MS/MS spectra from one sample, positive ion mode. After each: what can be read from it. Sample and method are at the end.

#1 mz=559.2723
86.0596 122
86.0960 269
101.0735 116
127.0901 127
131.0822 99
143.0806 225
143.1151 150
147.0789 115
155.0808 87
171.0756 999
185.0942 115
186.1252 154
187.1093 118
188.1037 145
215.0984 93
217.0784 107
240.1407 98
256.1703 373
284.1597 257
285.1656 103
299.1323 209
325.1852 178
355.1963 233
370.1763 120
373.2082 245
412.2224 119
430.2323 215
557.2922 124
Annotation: Fragments with one fitting formula: 171.0756 C7H11N2O3+, 143.0806 C6H11N2O2+, 86.0960 C5H12N+, 86.0596 C4H8NO+. Possible markers: 86.0960 (leucine or isoleucine immonium). Retention time: 2.2 min.

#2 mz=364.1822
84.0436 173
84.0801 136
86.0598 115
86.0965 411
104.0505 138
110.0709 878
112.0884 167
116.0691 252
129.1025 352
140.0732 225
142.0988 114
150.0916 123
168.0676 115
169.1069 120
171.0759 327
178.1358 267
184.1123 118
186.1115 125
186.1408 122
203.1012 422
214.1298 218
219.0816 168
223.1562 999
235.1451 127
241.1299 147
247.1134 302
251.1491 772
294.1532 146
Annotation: Fragments with one fitting formula: 171.0759 C7H11N2O3+, 150.0916 C9H12NO+, 129.1025 C6H13N2O+, 110.0709 C5H8N3+, 86.0965 C5H12N+, 86.0598 C4H8NO+, 84.0801 C5H10N+, 84.0436 C4H6NO+. Possible markers: 110.0709 (histidine immonium), 86.0965 (leucine or isoleucine immonium), 84.0436 (glutamate or glutamine fragment). Retention time: 2.2 min.

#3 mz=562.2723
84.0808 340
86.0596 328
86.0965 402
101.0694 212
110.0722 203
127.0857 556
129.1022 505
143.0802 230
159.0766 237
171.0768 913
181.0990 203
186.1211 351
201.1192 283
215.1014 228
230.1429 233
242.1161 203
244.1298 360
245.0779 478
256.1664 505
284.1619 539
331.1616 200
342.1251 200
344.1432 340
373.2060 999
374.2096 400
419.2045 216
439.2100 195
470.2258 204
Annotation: Fragments with one fitting formula: 86.0965 C5H12N+, 86.0596 C4H8NO+, 84.0808 C5H10N+. Possible markers: 86.0965 (leucine or isoleucine immonium), 84.0808 (lysine or pipecolate immonium). Retention time: 2.2 min.

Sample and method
Source: Prevotella nigrescens
Instrument: maXis
Study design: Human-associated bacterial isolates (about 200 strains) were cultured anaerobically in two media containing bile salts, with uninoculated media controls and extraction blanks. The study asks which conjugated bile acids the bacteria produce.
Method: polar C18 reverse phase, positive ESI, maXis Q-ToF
Extract: methanol
Medium: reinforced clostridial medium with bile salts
Strain: Prevotella nigrescens CC14M
Material: bacterial culture
Time: 72 h anaerobic incubation
Project: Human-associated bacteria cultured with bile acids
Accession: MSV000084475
